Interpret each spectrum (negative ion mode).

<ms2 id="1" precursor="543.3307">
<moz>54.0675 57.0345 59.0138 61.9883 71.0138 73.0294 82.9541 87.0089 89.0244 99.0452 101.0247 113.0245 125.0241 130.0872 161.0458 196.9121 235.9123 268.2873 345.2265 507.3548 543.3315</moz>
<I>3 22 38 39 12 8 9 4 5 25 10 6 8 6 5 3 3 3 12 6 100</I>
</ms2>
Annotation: Precursor loses HCl to 507.3548. Fragments with one fitting formula: 161.0458 C6H9O5-, 130.0872 C6H12NO2-, 125.0241 C6H5O3-, 113.0245 C5H5O3-, 101.0247 C4H5O3-, 99.0452 C5H7O2-, 89.0244 C3H5O3-, 87.0089 C3H3O3-, 73.0294 C3H5O2-, 71.0138 C3H3O2-, 59.0138 C2H3O2-, 57.0345 C3H5O-. Collision energy 27.5.

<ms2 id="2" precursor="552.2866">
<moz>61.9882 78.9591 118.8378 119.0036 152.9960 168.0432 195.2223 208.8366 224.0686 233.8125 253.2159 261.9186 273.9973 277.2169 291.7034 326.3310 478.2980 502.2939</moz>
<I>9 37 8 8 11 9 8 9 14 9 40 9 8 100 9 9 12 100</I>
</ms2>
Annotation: A weak lead: LPC 18:3, C26H48NO7P, [M+Cl]-. Collision energy 27.5.
Annotated peaks: m/z 277.2169 C18H29O2-

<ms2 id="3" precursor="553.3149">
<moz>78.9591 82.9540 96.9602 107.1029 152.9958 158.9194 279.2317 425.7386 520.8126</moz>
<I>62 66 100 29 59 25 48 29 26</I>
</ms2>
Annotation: Tentative composition C26H50O10P-. Some main peaks are unassigned, so the spectrum may be mixed. Collision energy 27.5.

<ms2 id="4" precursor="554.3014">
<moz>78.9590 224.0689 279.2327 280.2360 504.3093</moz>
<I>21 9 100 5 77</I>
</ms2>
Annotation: Probably LPC 18:2, C26H50NO7P, as [M+Cl]-. Collision energy 27.5.
Annotated peaks: m/z 279.2327 C18H31O2-

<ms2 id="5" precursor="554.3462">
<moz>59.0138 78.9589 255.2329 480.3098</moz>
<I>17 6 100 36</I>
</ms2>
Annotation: Probably LPC 16:0, C24H50NO7P, as [M+CH3COO]-. Collision energy 27.5.
Annotated peaks: m/z 59.0138 C2H3O2- | m/z 78.9589 O3P- | m/z 255.2329 C16H31O2- | m/z 480.3098 C23H47NO7P- (C3H6O2 lost)

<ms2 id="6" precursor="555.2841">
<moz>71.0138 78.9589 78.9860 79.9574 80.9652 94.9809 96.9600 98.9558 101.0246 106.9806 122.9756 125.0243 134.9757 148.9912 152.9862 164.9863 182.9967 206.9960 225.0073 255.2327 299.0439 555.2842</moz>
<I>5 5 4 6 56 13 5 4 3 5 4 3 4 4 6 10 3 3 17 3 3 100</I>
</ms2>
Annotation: A weak lead: SQMG 16:0, C25H48O11S, [M-H]-. Collision energy 27.5.
Annotated peaks: m/z 71.0138 C3H3O2- | m/z 78.9860 CH3O2S- | m/z 80.9652 HO3S- | m/z 94.9809 CH3O3S- | m/z 96.9600 HO4S- | m/z 101.0246 C4H5O3- | m/z 106.9806 C2H3O3S- | m/z 122.9756 C2H3O4S- | m/z 125.0243 C6H5O3- | m/z 134.9757 C3H3O4S- | m/z 148.9912 C4H5O4S- | m/z 152.9862 C3H5O5S- | m/z 164.9863 C4H5O5S- | m/z 182.9967 C4H7O6S- | m/z 225.0073 C6H9O7S- | m/z 255.2327 C16H31O2- | m/z 299.0439 C9H15O9S- | m/z 555.2842 C25H47O11S- precursor

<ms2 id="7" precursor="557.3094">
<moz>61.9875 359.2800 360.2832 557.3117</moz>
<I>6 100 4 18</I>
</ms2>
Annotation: Not annotated. Collision energy 27.5.

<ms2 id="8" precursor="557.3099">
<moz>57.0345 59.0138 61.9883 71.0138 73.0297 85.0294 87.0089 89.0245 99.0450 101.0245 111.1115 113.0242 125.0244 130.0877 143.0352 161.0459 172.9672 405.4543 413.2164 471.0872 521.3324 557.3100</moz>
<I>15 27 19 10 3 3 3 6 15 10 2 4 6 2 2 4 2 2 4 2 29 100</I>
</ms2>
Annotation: Tentative composition C26H50ClO10-. Collision energy 27.5.
Annotated peaks: m/z 57.0345 C3H5O- | m/z 59.0138 C2H3O2- | m/z 71.0138 C3H3O2- | m/z 73.0297 C3H5O2- | m/z 85.0294 C4H5O2- | m/z 87.0089 C3H3O3- | m/z 89.0245 C3H5O3- | m/z 99.0450 C5H7O2- | m/z 101.0245 C4H5O3- | m/z 113.0242 C5H5O3- | m/z 125.0244 C6H5O3- | m/z 143.0352 C6H7O4- | m/z 161.0459 C6H9O5- | m/z 521.3324 C26H49O10- (HCl lost) | m/z 557.3100 C26H50ClO10- precursor

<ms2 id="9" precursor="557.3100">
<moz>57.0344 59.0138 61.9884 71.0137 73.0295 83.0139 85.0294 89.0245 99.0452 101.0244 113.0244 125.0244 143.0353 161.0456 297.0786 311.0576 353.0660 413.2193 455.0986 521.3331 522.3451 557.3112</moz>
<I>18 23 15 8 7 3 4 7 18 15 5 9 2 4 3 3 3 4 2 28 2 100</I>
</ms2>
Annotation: Tentative composition C26H50ClO10-. Collision energy 27.5.
Annotated peaks: m/z 57.0344 C3H5O- | m/z 59.0138 C2H3O2- | m/z 71.0137 C3H3O2- | m/z 73.0295 C3H5O2- | m/z 83.0139 C4H3O2- | m/z 85.0294 C4H5O2- | m/z 89.0245 C3H5O3- | m/z 99.0452 C5H7O2- | m/z 101.0244 C4H5O3- | m/z 113.0244 C5H5O3- | m/z 125.0244 C6H5O3- | m/z 143.0353 C6H7O4- | m/z 161.0456 C6H9O5- | m/z 521.3331 C26H49O10- (HCl lost) | m/z 557.3112 C26H50ClO10- precursor

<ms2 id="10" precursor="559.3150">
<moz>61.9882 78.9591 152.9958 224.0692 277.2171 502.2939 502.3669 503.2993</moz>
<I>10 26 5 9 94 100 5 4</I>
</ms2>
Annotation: Tentative formulas, best first: C27H48N2O8P- 0.11. Collision energy 27.5.

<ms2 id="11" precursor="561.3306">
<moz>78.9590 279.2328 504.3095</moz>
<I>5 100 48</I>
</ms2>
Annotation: Tentative composition C27H50N2O8P-. Collision energy 27.5.
Possible structures for C27H51N2O8P [M-H]- (probability): CCCCCC=CCC=CCCCCCCCC(=O)OCC(COP(=O)(O)OCCN(C)C)OC(=O)NC (in silico) 13% | other 87%
Annotated peaks: m/z 78.9590 O3P- | m/z 279.2328 C18H31O2- | m/z 504.3095 C25H47NO7P- (C2H3NO lost)

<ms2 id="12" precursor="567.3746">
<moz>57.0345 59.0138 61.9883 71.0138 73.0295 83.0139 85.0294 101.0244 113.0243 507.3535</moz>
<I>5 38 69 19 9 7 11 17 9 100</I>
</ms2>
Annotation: Tentative composition C28H55O11-. Collision energy 27.5.
Annotated peaks: m/z 57.0345 C3H5O- | m/z 59.0138 C2H3O2- | m/z 71.0138 C3H3O2- | m/z 73.0295 C3H5O2- | m/z 83.0139 C4H3O2- | m/z 85.0294 C4H5O2- | m/z 101.0244 C4H5O3- | m/z 113.0243 C5H5O3- | m/z 507.3535 C26H51O9- (C2H4O2 lost)

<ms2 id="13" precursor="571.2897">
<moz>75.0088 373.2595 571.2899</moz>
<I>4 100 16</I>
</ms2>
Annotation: Tentative composition C26H48ClO11-. Collision energy 27.5.
Annotated peaks: m/z 75.0088 C2H3O3- | m/z 373.2595 C20H37O6- (C6H11ClO5 lost) | m/z 571.2899 C26H48ClO11- precursor

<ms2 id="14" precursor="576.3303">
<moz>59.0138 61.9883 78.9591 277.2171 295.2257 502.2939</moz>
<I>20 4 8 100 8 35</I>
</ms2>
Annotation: Likely formula C26H48NO7P ([M+CH3COO]-, ion C28H51NO9P-). Class: Glycerophospholipids. Collision energy 27.5.
Annotated peaks: m/z 59.0138 C2H3O2- | m/z 78.9591 O3P- | m/z 277.2171 C18H29O2- | m/z 502.2939 C25H45NO7P- (C3H6O2 lost)

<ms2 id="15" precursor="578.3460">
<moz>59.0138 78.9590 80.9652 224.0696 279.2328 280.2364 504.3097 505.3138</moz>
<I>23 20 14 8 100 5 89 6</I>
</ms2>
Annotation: A weak lead: LPC 18:2, C26H50NO7P, [M+CH3COO]-. Collision energy 27.5.
Annotated peaks: m/z 59.0138 C2H3O2- | m/z 78.9590 O3P- | m/z 224.0696 C7H15NO5P- | m/z 279.2328 C18H31O2- | m/z 504.3097 C25H47NO7P- (C3H6O2 lost)

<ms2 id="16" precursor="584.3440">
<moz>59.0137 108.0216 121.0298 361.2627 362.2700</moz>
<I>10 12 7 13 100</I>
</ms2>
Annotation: Likely formula C28H47NO8 ([M+CH3COO]-, ion C30H50NO10-). Collision energy 27.5.
Annotated peaks: m/z 59.0137 C2H3O2- | m/z 108.0216 C6H4O2-• | m/z 121.0298 C7H5O2- | m/z 361.2627 C22H35NO3-• | m/z 362.2700 C22H36NO3-

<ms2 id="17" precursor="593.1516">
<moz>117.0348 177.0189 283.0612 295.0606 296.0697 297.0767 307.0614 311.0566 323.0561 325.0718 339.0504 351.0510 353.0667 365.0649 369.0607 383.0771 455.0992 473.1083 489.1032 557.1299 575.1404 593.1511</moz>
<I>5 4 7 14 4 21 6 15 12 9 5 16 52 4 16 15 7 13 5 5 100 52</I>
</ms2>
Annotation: [M-H]- of C27H30O15; a weak lead is Vicenin 2, O=c1cc(-c2ccc(O)cc2)oc2c(C3OC(CO)C(O)C(O)C3O)c(O)c(C3OC(CO)C(O)C(O)C3O)c(O)c12 or something close to it. Collision energy 27.5.
Annotated peaks: m/z 117.0348 C8H5O- | m/z 177.0189 C9H5O4- | m/z 283.0612 C16H11O5- | m/z 295.0606 C17H11O5- | m/z 297.0767 C17H13O5- | m/z 307.0614 C18H11O5- | m/z 311.0566 C17H11O6- | m/z 323.0561 C18H11O6- | m/z 325.0718 C18H13O6- | m/z 339.0504 C18H11O7- | m/z 351.0510 C19H11O7- | m/z 353.0667 C19H13O7- | m/z 383.0771 C20H15O8- | m/z 455.0992 C23H19O10- (C4H10O5 lost) | m/z 473.1083 C23H21O11- (C4H8O4 lost) | m/z 489.1032 C23H21O12- (C4H8O3 lost) | m/z 557.1299 C27H25O13- (2 H2O lost) | m/z 575.1404 C27H27O14- (H2O lost) | m/z 593.1511 C27H29O15- precursor

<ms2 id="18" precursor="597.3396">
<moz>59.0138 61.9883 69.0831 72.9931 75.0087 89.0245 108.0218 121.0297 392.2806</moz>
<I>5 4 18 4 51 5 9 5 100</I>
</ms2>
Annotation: Tentative formulas, best first: C30H49N2O10- 0.66. If right, neutral C30H50N2O10, [M-H]-. Assuming C30H49N2O10-: main product ions: 392.2806 C23H38NO4-, 121.0297 C7H5O2-, 89.0245 C3H5O3-, 75.0087 C2H3O3-, 72.9931 C2HO3-, 59.0138 C2H3O2-. Collision energy 27.5.

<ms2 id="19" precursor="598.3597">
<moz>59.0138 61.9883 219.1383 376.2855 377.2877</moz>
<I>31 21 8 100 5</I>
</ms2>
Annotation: Tentative composition C31H52NO10-. Collision energy 27.5.
Annotated peaks: m/z 59.0138 C2H3O2- | m/z 376.2855 C23H38NO3-

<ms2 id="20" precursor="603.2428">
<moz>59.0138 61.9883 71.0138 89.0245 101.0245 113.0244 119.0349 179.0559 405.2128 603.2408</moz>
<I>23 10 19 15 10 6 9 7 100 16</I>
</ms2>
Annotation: Fragments with one fitting formula: 119.0349 C4H7O4-, 113.0244 C5H5O3-, 101.0245 C4H5O3-, 89.0245 C3H5O3-, 71.0138 C3H3O2-, 59.0138 C2H3O2-. Commonly read as 89.0245 (lactate), though other structures fit. Collision energy 27.5.

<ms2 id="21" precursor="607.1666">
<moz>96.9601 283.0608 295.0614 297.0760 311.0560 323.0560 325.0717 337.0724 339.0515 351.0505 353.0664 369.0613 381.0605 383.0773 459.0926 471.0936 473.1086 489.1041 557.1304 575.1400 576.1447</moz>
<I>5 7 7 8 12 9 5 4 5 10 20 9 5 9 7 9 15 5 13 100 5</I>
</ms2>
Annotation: [M-H]- of C28H32O15; a weak lead is COc1c(C2OC(CO)C(O)C(O)C2O)c(O)c2c(=O)cc(-c3ccc(O)cc3)oc2c1C1OC(CO)C(O)C(O)C1O or something close to it. Class: Flavonoids. Collision energy 27.5.
Annotated peaks: m/z 283.0608 C16H11O5- | m/z 295.0614 C17H11O5- | m/z 311.0560 C17H11O6- | m/z 323.0560 C18H11O6- | m/z 325.0717 C18H13O6- | m/z 337.0724 C19H13O6- | m/z 339.0515 C18H11O7- | m/z 351.0505 C19H11O7- | m/z 353.0664 C19H13O7- | m/z 369.0613 C19H13O8- | m/z 383.0773 C20H15O8- | m/z 459.0926 C22H19O11- (C6H12O4 lost) | m/z 471.0936 C23H19O11- (C5H12O4 lost) | m/z 473.1086 C23H21O11- (C5H10O4 lost) | m/z 489.1041 C23H21O12- (C5H10O3 lost) | m/z 557.1304 C27H25O13- (CH6O2 lost) | m/z 575.1400 C27H27O14- (CH4O lost)

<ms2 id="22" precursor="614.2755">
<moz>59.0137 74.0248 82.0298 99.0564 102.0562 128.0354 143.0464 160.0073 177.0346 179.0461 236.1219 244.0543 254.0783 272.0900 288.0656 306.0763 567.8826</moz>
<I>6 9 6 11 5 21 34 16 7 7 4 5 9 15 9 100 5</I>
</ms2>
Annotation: Likely formula C28H45N3O10S ([M-H]-, ion C28H44N3O10S-). Class: Carboxylic acids and derivatives. Collision energy 27.5.
Annotated peaks: m/z 59.0137 C2H3O2- | m/z 74.0248 C2H4NO2- | m/z 82.0298 C4H4NO- | m/z 99.0564 C4H7N2O- | m/z 102.0562 C4H8NO2- | m/z 128.0354 C5H6NO3- | m/z 143.0464 C5H7N2O3- | m/z 160.0073 C5H6NO3S- | m/z 179.0461 C8H7N2O3- | m/z 254.0783 C10H12N3O5- | m/z 272.0900 C10H14N3O6- | m/z 288.0656 C10H14N3O5S- | m/z 306.0763 C10H16N3O6S-

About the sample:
Source given for the study: Pinellia ternata
Mass spectrometer: Q Exactive
Study: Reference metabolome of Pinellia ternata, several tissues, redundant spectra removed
